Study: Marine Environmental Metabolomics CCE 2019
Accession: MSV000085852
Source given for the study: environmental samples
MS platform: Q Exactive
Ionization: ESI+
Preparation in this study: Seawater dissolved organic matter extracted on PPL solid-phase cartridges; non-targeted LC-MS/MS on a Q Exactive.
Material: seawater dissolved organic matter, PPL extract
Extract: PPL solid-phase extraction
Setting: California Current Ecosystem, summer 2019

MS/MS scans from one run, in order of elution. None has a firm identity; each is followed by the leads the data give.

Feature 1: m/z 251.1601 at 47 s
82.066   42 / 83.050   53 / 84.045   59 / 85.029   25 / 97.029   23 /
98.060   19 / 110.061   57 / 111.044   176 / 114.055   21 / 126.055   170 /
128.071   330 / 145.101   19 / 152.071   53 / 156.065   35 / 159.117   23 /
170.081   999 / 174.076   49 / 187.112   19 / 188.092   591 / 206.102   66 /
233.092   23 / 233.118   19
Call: Likely formula C10H19NO5 ([M+NH4]+, ion C10H23N2O5+). Class: Organooxygen compounds. (p = 0.80).
Peak formulas, by exact mass: m/z 82.066 C5H8N+; m/z 83.050 C5H7O+; m/z 84.045 C4H6NO+; m/z 110.061 C6H8NO+; m/z 111.044 C6H7O2+; m/z 126.055 C6H8NO2+; m/z 128.071 C6H10NO2+; m/z 152.071 C8H10NO2+; m/z 170.081 C8H12NO3+; m/z 174.076 C7H12NO4+; m/z 188.092 C8H14NO4+; m/z 206.102 C8H16NO5+

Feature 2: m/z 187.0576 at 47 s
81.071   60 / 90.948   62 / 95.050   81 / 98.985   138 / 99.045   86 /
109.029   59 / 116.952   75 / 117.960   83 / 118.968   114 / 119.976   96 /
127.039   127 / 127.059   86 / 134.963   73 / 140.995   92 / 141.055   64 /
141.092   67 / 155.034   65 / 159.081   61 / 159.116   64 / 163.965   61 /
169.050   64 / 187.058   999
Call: Likely formula C6H12O5 ([M+Na]+, ion C6H12NaO5+).

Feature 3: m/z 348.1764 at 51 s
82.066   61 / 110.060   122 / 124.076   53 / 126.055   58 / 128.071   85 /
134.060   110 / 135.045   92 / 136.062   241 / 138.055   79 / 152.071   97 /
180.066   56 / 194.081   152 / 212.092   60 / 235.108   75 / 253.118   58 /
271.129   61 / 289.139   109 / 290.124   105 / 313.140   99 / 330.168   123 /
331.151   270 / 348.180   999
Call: Tentative composition C14H26N3O7+. (p = 0.52).
Peak formulas, by exact mass: m/z 82.066 C5H8N+; m/z 110.060 C6H8NO+; m/z 124.076 C7H10NO+; m/z 126.055 C6H8NO2+; m/z 128.071 C6H10NO2+; m/z 134.060 C8H8NO+; m/z 135.045 C8H7O2+; m/z 138.055 C7H8NO2+; m/z 152.071 C8H10NO2+; m/z 180.066 C9H10NO3+; m/z 212.092 C10H14NO4+; m/z 235.108 C12H15N2O3+; m/z 253.118 C12H17N2O4+; m/z 271.129 C12H19N2O5+; m/z 289.139 C12H21N2O6+; m/z 290.124 C12H20NO7+; m/z 313.140 C14H21N2O6+; m/z 330.168 C14H24N3O6+; m/z 331.151 C14H23N2O7+; m/z 348.180 precursor

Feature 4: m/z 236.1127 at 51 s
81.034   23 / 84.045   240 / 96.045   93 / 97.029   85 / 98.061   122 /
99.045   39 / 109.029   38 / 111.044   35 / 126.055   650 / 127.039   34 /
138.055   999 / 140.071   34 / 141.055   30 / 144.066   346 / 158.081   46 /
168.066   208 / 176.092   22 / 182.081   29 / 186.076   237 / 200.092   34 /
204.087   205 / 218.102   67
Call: Likely Methyl 2-acetamido-2-deoxy-glucopyranoside, COC1OC(CO)C(O)C(O)C1NC(C)=O or a close isomer (C9H17NO6, [M+H]+). Class: Organooxygen compounds. (p = 0.78).
Peak formulas, by exact mass: m/z 84.045 C4H6NO+; m/z 96.045 C5H6NO+; m/z 97.029 C5H5O2+; m/z 98.061 C5H8NO+; m/z 126.055 C6H8NO2+; m/z 138.055 C7H8NO2+; m/z 144.066 C6H10NO3+; m/z 158.081 C7H12NO3+; m/z 168.066 C8H10NO3+; m/z 186.076 C8H12NO4+; m/z 204.087 C8H14NO5+; m/z 218.102 C9H16NO5+

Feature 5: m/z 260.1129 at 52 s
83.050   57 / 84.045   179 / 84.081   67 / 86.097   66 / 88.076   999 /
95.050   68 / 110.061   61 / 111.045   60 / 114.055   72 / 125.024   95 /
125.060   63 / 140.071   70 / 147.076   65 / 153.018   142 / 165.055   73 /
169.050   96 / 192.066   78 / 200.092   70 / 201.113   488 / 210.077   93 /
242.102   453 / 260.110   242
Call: Tentative composition C11H18NO6+. (p = 0.75).
Peak formulas, by exact mass: m/z 83.050 C5H7O+; m/z 84.045 C4H6NO+; m/z 84.081 C5H10N+; m/z 86.097 C5H12N+; m/z 88.076 C4H10NO+; m/z 95.050 C6H7O+; m/z 110.061 C6H8NO+; m/z 111.045 C6H7O2+; m/z 114.055 C5H8NO2+; m/z 125.024 C6H5O3+; m/z 125.060 C7H9O2+; m/z 140.071 C7H10NO2+; m/z 165.055 C9H9O3+; m/z 169.050 C8H9O4+; m/z 192.066 C10H10NO3+; m/z 200.092 C9H14NO4+; m/z 201.113 C10H17O4+; m/z 210.077 C10H12NO4+

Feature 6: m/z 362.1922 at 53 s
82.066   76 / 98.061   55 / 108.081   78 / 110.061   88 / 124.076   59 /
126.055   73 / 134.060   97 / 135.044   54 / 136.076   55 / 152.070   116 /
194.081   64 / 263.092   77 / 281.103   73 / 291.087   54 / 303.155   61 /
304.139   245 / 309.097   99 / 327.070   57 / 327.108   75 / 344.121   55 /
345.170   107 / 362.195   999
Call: Tentative composition C15H28N3O7+. This scan alone may not settle the call. (p = 0.82).
Peak formulas, by exact mass: m/z 82.066 C5H8N+; m/z 98.061 C5H8NO+; m/z 108.081 C7H10N+; m/z 110.061 C6H8NO+; m/z 124.076 C7H10NO+; m/z 126.055 C6H8NO2+; m/z 134.060 C8H8NO+; m/z 135.044 C8H7O2+; m/z 136.076 C8H10NO+; m/z 152.070 C8H10NO2+; m/z 194.081 C10H12NO3+; m/z 303.155 C13H23N2O6+; m/z 304.139 C13H22NO7+; m/z 362.195 precursor

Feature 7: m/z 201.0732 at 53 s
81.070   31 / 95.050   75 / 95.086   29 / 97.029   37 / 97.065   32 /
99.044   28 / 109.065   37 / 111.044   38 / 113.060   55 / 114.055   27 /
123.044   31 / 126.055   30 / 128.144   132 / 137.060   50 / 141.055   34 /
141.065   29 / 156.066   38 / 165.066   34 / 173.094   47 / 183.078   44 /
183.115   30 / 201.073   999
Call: Tentative composition C7H14NaO5+. This scan alone may not settle the call.

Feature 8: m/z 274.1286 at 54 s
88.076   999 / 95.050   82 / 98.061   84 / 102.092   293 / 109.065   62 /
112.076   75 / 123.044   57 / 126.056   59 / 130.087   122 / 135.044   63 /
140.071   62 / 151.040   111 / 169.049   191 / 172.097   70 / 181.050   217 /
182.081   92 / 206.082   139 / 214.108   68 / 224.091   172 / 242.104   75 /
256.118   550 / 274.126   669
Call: Small ions: 130.087 C6H12NO2+, 126.056 C6H8NO2+, 123.044 C7H7O2+, 112.076 C6H10NO+, 109.065 C7H9O+, 102.092 C5H12NO+, 98.061 C5H8NO+, 95.050 C6H7O+, 88.076 C4H10NO+.

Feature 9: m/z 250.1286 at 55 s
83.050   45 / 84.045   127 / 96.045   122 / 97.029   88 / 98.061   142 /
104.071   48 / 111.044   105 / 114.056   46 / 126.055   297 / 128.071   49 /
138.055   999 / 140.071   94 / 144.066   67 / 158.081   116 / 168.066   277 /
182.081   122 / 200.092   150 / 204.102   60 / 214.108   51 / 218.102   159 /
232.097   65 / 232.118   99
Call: Tentatively COC1OC(CO)C(OC)C(O)C1NC(C)=O or a related isomer (C10H19NO6, [M+H]+). Class: Organooxygen compounds. (p = 0.50).
Peak formulas, by exact mass: m/z 83.050 C5H7O+; m/z 84.045 C4H6NO+; m/z 96.045 C5H6NO+; m/z 97.029 C5H5O2+; m/z 98.061 C5H8NO+; m/z 104.071 C4H10NO2+; m/z 111.044 C6H7O2+; m/z 114.056 C5H8NO2+; m/z 126.055 C6H8NO2+; m/z 128.071 C6H10NO2+; m/z 138.055 C7H8NO2+; m/z 140.071 C7H10NO2+; m/z 144.066 C6H10NO3+; m/z 158.081 C7H12NO3+; m/z 168.066 C8H10NO3+; m/z 182.081 C9H12NO3+; m/z 200.092 C9H14NO4+; m/z 214.108 C10H16NO4+; m/z 218.102 C9H16NO5+

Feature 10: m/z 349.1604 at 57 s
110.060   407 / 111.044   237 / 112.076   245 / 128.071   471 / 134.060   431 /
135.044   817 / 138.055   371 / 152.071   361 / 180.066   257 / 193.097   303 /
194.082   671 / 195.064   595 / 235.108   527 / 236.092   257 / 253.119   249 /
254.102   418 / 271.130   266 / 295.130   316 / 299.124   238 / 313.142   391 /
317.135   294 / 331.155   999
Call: Likely formula C14H24N2O8 ([M+H]+, ion C14H25N2O8+). (p = 0.90).
Peak formulas, by exact mass: m/z 110.060 C6H8NO+; m/z 111.044 C6H7O2+; m/z 112.076 C6H10NO+; m/z 128.071 C6H10NO2+; m/z 134.060 C8H8NO+; m/z 135.044 C8H7O2+; m/z 138.055 C7H8NO2+; m/z 152.071 C8H10NO2+; m/z 180.066 C9H10NO3+; m/z 235.108 C12H15N2O3+; m/z 236.092 C12H14NO4+; m/z 253.119 C12H17N2O4+; m/z 254.102 C12H16NO5+; m/z 271.130 C12H19N2O5+; m/z 295.130 C14H19N2O5+; m/z 299.124 C13H19N2O6+; m/z 317.135 C13H21N2O7+

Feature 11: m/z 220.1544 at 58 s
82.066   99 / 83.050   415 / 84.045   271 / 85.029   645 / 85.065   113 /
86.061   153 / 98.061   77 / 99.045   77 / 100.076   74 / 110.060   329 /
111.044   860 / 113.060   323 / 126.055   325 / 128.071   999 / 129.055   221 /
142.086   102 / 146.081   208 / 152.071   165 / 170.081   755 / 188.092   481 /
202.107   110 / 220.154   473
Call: Likely formula C10H21NO4 ([M+H]+, ion C10H22NO4+). (p = 0.79).
Peak formulas, by exact mass: m/z 82.066 C5H8N+; m/z 83.050 C5H7O+; m/z 84.045 C4H6NO+; m/z 85.029 C4H5O2+; m/z 85.065 C5H9O+; m/z 86.061 C4H8NO+; m/z 98.061 C5H8NO+; m/z 99.045 C5H7O2+; m/z 100.076 C5H10NO+; m/z 110.060 C6H8NO+; m/z 111.044 C6H7O2+; m/z 113.060 C6H9O2+; m/z 142.086 C7H12NO2+; m/z 146.081 C6H12NO3+; m/z 220.154 precursor

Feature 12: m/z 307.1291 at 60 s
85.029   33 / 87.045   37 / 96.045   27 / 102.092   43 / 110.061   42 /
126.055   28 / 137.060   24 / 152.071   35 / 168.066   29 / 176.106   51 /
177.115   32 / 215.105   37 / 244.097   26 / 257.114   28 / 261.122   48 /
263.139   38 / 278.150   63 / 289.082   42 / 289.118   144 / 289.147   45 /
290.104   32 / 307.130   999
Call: Tentative composition C15H19N2O5+. (p = 0.72).
Peak formulas, by exact mass: m/z 85.029 C4H5O2+; m/z 87.045 C4H7O2+; m/z 96.045 C5H6NO+; m/z 102.092 C5H12NO+; m/z 110.061 C6H8NO+; m/z 126.055 C6H8NO2+; m/z 137.060 C8H9O2+; m/z 152.071 C8H10NO2+; m/z 168.066 C8H10NO3+; m/z 177.115 C11H15NO+•; m/z 244.097 C14H14NO3+; m/z 257.114 C11H17N2O5+; m/z 263.139 C14H19N2O3+; m/z 289.118 C15H17N2O4+; m/z 290.104 C15H16NO5+; m/z 307.130 precursor

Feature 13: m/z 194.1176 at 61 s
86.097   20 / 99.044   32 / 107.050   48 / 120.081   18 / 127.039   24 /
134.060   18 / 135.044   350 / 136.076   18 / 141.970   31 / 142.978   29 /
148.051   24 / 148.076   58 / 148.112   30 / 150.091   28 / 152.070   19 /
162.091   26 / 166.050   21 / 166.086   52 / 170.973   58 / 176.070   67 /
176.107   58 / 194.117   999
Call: Likely formula C11H15NO2 ([M+H]+, ion C11H16NO2+). (p = 0.81).
Peak formulas, by exact mass: m/z 86.097 C5H12N+; m/z 99.044 C5H7O2+; m/z 107.050 C7H7O+; m/z 120.081 C8H10N+; m/z 134.060 C8H8NO+; m/z 135.044 C8H7O2+; m/z 136.076 C8H10NO+; m/z 148.076 C9H10NO+; m/z 148.112 C10H14N+; m/z 150.091 C9H12NO+; m/z 152.070 C8H10NO2+; m/z 166.086 C9H12NO2+; m/z 176.107 C11H14NO+; m/z 194.117 precursor

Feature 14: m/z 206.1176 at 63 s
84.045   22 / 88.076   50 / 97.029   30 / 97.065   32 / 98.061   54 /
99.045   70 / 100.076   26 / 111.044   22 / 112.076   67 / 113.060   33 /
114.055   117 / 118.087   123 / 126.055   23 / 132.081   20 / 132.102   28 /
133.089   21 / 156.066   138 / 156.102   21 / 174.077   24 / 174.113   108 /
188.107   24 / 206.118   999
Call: Tentative composition C12H16NO2+. (p = 0.81).
Peak formulas, by exact mass: m/z 84.045 C4H6NO+; m/z 88.076 C4H10NO+; m/z 97.029 C5H5O2+; m/z 97.065 C6H9O+; m/z 98.061 C5H8NO+; m/z 99.045 C5H7O2+; m/z 100.076 C5H10NO+; m/z 111.044 C6H7O2+; m/z 112.076 C6H10NO+; m/z 113.060 C6H9O2+; m/z 114.055 C5H8NO2+; m/z 118.087 C5H12NO2+; m/z 126.055 C6H8NO2+; m/z 132.081 C9H10N+; m/z 156.102 C8H14NO2+; m/z 188.107 C12H14NO+; m/z 206.118 precursor

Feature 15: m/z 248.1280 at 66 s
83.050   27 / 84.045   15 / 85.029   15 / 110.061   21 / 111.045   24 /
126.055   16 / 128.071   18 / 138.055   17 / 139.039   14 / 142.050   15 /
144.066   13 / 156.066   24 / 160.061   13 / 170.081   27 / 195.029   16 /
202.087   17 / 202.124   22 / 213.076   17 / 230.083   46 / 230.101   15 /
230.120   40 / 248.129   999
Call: Composition C14H18NO3+; not identified further. (p = 0.99).
Peak formulas, by exact mass: m/z 83.050 C5H7O+; m/z 84.045 C4H6NO+; m/z 85.029 C4H5O2+; m/z 110.061 C6H8NO+; m/z 111.045 C6H7O2+; m/z 126.055 C6H8NO2+; m/z 128.071 C6H10NO2+; m/z 138.055 C7H8NO2+; m/z 139.039 C7H7O3+; m/z 142.050 C6H8NO3+; m/z 144.066 C6H10NO3+; m/z 156.066 C7H10NO3+; m/z 170.081 C8H12NO3+; m/z 202.087 C12H12NO2+; m/z 202.124 C13H16NO+; m/z 248.129 precursor

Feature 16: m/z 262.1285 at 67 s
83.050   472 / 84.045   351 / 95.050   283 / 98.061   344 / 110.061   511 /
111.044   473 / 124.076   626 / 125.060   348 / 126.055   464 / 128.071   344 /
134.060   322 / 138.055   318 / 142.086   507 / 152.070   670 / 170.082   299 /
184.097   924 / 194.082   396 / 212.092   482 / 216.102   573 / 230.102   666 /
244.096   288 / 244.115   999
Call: Likely formula C11H19NO6 ([M+H]+, ion C11H20NO6+). (p = 0.73).
Peak formulas, by exact mass: m/z 83.050 C5H7O+; m/z 84.045 C4H6NO+; m/z 95.050 C6H7O+; m/z 98.061 C5H8NO+; m/z 110.061 C6H8NO+; m/z 111.044 C6H7O2+; m/z 124.076 C7H10NO+; m/z 125.060 C7H9O2+; m/z 126.055 C6H8NO2+; m/z 128.071 C6H10NO2+; m/z 134.060 C8H8NO+; m/z 138.055 C7H8NO2+; m/z 142.086 C7H12NO2+; m/z 152.070 C8H10NO2+; m/z 170.082 C8H12NO3+; m/z 184.097 C9H14NO3+; m/z 194.082 C10H12NO3+; m/z 212.092 C10H14NO4+

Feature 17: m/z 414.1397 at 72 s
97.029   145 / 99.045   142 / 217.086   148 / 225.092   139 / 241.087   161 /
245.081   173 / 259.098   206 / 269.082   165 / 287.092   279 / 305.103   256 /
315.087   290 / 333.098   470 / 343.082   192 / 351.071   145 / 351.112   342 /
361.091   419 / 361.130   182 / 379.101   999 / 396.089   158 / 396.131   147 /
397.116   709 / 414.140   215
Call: Likely formula C18H20O10 ([M+NH4]+, ion C18H24NO10+). (p = 0.85).
Peak formulas, by exact mass: m/z 97.029 C5H5O2+; m/z 99.045 C5H7O2+; m/z 225.092 C15H13O2+; m/z 241.087 C15H13O3+; m/z 245.081 C14H13O4+; m/z 259.098 C15H15O4+; m/z 269.082 C16H13O4+; m/z 287.092 C16H15O5+; m/z 305.103 C16H17O6+; m/z 315.087 C17H15O6+; m/z 333.098 C17H17O7+; m/z 343.082 C18H15O7+; m/z 396.131 C18H22NO9+; m/z 397.116 C18H21O10+; m/z 414.140 precursor

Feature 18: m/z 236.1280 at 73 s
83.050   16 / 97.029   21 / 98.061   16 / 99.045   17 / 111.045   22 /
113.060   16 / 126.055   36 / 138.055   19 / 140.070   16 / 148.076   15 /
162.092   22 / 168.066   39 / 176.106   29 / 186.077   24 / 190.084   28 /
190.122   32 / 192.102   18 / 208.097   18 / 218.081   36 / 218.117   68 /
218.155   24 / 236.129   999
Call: Composition C13H18NO3+; not identified further. (p = 1.00).
Peak formulas, by exact mass: m/z 83.050 C5H7O+; m/z 97.029 C5H5O2+; m/z 98.061 C5H8NO+; m/z 99.045 C5H7O2+; m/z 111.045 C6H7O2+; m/z 113.060 C6H9O2+; m/z 126.055 C6H8NO2+; m/z 138.055 C7H8NO2+; m/z 140.070 C7H10NO2+; m/z 148.076 C9H10NO+; m/z 162.092 C10H12NO+; m/z 168.066 C8H10NO3+; m/z 192.102 C11H14NO2+; m/z 208.097 C11H14NO3+; m/z 236.129 precursor

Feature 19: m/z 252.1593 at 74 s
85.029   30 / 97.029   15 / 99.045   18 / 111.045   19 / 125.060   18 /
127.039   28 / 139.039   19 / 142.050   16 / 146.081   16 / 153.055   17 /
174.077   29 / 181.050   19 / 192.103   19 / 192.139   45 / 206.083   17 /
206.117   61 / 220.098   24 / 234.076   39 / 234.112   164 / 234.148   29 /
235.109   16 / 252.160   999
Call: Tentative composition C14H22NO3+.

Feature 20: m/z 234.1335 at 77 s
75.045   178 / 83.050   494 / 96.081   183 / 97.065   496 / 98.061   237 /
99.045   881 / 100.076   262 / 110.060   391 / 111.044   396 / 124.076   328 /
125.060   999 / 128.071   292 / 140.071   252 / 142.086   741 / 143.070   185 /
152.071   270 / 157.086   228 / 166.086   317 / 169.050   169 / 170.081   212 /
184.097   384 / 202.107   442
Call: Tentatively N-(4-hydroxy-2,5-dimethoxy-6-methyloxan-3-yl)acetamide, COC1OC(C)C(OC)C(O)C1NC(C)=O or a related isomer (C10H19NO5, [M+H]+). Class: Organooxygen compounds. (p = 0.51).
Peak formulas, by exact mass: m/z 75.045 C3H7O2+; m/z 83.050 C5H7O+; m/z 96.081 C6H10N+; m/z 97.065 C6H9O+; m/z 98.061 C5H8NO+; m/z 99.045 C5H7O2+; m/z 100.076 C5H10NO+; m/z 110.060 C6H8NO+; m/z 111.044 C6H7O2+; m/z 124.076 C7H10NO+; m/z 125.060 C7H9O2+; m/z 128.071 C6H10NO2+; m/z 140.071 C7H10NO2+; m/z 142.086 C7H12NO2+; m/z 143.070 C7H11O3+; m/z 152.071 C8H10NO2+; m/z 166.086 C9H12NO2+; m/z 170.081 C8H12NO3+; m/z 184.097 C9H14NO3+; m/z 202.107 C9H16NO4+

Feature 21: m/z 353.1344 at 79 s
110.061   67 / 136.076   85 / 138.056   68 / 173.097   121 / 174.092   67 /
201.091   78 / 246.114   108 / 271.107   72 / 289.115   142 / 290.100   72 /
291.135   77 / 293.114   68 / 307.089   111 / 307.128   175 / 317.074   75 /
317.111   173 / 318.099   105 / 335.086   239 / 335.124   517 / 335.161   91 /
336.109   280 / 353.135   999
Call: Tentative composition C16H21N2O7+. (p = 0.60).
Peak formulas, by exact mass: m/z 110.061 C6H8NO+; m/z 136.076 C8H10NO+; m/z 138.056 C7H8NO2+; m/z 174.092 C11H12NO+; m/z 201.091 C13H13O2+; m/z 246.114 C14H16NO3+; m/z 271.107 C12H17NO6+•; m/z 289.115 C12H19NO7+•; m/z 291.135 C15H19N2O4+; m/z 293.114 C14H17N2O5+; m/z 318.099 C16H16NO6+; m/z 335.124 C16H19N2O6+; m/z 336.109 C16H18NO7+; m/z 353.135 precursor

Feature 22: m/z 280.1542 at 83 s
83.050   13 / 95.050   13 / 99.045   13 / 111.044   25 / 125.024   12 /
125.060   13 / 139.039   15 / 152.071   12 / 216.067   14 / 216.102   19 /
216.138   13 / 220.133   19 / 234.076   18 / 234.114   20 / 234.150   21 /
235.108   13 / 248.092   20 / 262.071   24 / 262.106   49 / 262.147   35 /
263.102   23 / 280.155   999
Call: Tentative composition C15H22NO4+. (p = 0.90).
Peak formulas, by exact mass: m/z 83.050 C5H7O+; m/z 95.050 C6H7O+; m/z 99.045 C5H7O2+; m/z 111.044 C6H7O2+; m/z 125.024 C6H5O3+; m/z 125.060 C7H9O2+; m/z 139.039 C7H7O3+; m/z 152.071 C8H10NO2+; m/z 216.102 C13H14NO2+; m/z 216.138 C14H18NO+; m/z 220.133 C13H18NO2+; m/z 234.114 C13H16NO3+; m/z 234.150 C14H20NO2+; m/z 280.155 precursor
